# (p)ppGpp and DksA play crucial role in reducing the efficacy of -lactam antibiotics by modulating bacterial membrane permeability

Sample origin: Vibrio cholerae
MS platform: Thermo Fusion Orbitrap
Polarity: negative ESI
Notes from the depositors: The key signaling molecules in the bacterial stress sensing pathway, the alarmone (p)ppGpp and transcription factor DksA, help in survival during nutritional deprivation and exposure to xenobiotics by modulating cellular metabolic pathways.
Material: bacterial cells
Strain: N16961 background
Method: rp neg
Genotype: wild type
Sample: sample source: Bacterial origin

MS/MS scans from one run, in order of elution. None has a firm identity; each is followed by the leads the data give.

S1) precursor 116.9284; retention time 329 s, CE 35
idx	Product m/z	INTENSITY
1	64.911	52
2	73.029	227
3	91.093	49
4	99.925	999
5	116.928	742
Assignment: Likely inorganic or metal-containing ion. This scan alone may not settle the call.

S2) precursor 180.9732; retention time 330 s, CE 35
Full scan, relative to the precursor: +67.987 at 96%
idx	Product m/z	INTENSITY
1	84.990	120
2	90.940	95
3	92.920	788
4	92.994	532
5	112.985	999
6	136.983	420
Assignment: Likely inorganic or metal-containing ion.

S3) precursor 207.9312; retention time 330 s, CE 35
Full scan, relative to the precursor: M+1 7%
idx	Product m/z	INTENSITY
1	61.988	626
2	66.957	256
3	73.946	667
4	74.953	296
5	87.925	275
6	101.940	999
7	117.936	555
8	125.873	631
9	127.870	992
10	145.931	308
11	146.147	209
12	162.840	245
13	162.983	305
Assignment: Likely inorganic or metal-containing ion.

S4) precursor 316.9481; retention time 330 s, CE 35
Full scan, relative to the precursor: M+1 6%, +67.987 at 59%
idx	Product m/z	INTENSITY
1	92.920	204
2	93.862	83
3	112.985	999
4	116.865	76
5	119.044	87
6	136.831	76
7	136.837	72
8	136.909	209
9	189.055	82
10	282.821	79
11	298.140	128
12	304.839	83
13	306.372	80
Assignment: Likely inorganic or metal-containing ion.

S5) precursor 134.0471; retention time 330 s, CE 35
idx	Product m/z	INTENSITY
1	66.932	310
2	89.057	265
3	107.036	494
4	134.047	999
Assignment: C5H4N5-; most likely C5H5N5 as [M-H]-. No structure assigned.

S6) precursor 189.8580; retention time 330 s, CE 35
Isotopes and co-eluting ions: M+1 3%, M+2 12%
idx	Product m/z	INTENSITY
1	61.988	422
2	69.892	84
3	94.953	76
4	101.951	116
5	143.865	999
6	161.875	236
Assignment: Likely inorganic or metal-containing ion. This scan alone may not settle the call.

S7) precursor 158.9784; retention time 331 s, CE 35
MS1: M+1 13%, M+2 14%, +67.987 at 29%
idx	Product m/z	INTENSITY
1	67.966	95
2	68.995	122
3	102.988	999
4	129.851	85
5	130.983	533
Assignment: Likely magnesium adduct ion: MgC3H3O6-. This scan alone may not settle the call.

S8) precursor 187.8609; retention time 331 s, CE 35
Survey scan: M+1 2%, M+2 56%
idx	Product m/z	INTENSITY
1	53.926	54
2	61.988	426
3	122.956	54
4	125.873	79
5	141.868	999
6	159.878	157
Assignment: Likely inorganic or metal-containing ion. This scan alone may not settle the call.
